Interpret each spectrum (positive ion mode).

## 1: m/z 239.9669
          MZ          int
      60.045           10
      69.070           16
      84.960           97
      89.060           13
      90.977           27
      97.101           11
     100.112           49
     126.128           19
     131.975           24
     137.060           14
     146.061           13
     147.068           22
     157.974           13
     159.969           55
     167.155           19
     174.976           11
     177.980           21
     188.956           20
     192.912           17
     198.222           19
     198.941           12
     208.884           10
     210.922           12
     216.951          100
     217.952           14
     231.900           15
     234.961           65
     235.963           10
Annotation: Reads as inorganic or metal-containing ion. Confidence 0.80. Elutes at 8.4 min.

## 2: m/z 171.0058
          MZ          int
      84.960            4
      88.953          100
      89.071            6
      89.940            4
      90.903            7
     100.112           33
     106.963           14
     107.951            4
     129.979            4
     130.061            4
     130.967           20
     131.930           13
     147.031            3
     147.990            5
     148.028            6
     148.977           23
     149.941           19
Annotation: Reads as inorganic or metal-containing ion. Confidence 0.80. Elutes at 8.4 min.

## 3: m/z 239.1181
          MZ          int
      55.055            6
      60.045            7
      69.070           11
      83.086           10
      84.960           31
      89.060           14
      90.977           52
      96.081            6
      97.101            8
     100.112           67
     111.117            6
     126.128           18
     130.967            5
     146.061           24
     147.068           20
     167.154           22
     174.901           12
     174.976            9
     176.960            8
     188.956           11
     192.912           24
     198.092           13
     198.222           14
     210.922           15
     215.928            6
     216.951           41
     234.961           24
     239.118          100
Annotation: Ion formula C15H15N2O+; adduct and structure open. A better scan would help confirm this. Some main peaks are unassigned, so the spectrum may be mixed. Elutes at 8.4 min.

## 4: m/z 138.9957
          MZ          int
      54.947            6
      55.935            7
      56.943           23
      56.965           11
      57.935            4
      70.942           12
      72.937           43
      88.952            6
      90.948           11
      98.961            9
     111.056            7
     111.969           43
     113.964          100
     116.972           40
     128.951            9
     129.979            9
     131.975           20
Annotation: Reads as inorganic or metal-containing ion. Confidence 0.80. Elutes at 8.4 min.

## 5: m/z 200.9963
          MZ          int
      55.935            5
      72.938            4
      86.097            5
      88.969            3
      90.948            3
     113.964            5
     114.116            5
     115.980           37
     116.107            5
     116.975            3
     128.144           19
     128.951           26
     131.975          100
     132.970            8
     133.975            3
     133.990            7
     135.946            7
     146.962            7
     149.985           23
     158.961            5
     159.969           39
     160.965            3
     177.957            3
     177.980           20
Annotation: Reads as inorganic or metal-containing ion. Confidence 0.80. Elutes at 8.4 min.

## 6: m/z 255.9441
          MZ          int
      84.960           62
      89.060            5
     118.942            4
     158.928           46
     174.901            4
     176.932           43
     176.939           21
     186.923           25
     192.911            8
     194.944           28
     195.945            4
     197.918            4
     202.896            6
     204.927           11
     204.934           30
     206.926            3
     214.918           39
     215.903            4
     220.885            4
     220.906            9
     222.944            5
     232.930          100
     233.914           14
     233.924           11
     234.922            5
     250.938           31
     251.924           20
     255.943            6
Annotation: Reads as inorganic or metal-containing ion. Confidence 0.80. Elutes at 8.4 min.

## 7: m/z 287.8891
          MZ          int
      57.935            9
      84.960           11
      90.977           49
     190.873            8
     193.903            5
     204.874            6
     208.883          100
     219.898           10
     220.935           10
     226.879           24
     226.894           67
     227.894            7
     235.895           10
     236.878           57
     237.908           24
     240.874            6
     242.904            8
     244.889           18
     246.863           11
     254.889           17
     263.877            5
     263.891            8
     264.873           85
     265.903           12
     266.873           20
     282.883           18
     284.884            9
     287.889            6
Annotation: Reads as inorganic or metal-containing ion. Confidence 0.80. Elutes at 8.4 min.

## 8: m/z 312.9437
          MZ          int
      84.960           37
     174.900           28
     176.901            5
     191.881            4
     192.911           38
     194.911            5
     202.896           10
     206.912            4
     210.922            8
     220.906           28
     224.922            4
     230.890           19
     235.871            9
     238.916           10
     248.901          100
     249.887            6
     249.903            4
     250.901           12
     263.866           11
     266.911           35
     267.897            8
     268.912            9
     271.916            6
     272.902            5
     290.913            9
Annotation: Reads as inorganic or metal-containing ion. Confidence 0.80. Elutes at 8.4 min.

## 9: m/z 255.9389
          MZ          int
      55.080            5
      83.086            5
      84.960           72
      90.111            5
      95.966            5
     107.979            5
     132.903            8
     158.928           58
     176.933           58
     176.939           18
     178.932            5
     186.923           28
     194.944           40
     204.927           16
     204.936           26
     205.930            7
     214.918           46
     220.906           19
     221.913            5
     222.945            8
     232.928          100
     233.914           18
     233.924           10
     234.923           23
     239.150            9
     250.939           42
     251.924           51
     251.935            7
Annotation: Reads as inorganic or metal-containing ion. Confidence 0.80. Elutes at 8.4 min.

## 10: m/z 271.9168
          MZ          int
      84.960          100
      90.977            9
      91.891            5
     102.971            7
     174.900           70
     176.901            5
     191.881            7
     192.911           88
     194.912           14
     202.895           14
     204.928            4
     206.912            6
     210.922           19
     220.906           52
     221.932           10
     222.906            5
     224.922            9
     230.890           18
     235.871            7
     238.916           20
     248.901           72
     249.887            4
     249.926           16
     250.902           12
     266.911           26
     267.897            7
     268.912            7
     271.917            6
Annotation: Reads as inorganic or metal-containing ion. Confidence 0.80. Elutes at 8.4 min.

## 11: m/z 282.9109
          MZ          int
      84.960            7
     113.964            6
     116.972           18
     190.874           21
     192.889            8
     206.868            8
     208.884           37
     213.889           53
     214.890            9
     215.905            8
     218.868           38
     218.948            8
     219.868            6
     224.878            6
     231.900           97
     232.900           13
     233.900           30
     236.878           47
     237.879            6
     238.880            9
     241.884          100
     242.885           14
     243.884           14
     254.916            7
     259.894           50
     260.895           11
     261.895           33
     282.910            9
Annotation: Reads as inorganic or metal-containing ion. Confidence 0.80. Elutes at 8.4 min.

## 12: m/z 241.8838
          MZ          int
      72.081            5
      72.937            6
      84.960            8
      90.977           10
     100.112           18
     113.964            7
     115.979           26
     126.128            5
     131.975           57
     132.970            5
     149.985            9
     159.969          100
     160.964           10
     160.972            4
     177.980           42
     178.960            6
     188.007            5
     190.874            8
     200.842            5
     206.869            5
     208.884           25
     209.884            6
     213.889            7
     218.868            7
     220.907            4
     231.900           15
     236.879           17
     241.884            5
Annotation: Reads as inorganic or metal-containing ion. Confidence 0.80. Elutes at 8.4 min.

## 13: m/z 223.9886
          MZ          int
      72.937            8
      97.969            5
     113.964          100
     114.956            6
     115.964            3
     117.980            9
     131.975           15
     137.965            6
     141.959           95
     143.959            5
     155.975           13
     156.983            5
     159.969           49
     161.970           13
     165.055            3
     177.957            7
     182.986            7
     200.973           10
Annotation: Reads as inorganic or metal-containing ion. Confidence 0.80. Elutes at 8.4 min.

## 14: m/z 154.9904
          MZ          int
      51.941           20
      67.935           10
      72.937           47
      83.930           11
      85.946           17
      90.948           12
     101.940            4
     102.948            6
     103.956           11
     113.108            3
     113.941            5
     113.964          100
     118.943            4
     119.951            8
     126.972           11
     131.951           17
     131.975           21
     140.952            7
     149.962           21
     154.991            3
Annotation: Reads as inorganic or metal-containing ion. Confidence 0.80. Elutes at 8.4 min.

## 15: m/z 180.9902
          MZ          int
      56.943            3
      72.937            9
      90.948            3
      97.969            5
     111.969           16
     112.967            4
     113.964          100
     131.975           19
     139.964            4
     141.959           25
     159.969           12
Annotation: Reads as inorganic or metal-containing ion. Confidence 0.80. Elutes at 8.4 min.

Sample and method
Mass spectrometer: Q Exactive
Sample: run type: pooled QC
Data set: U19 T1000 Serum Untargeted Metabolomics
Repository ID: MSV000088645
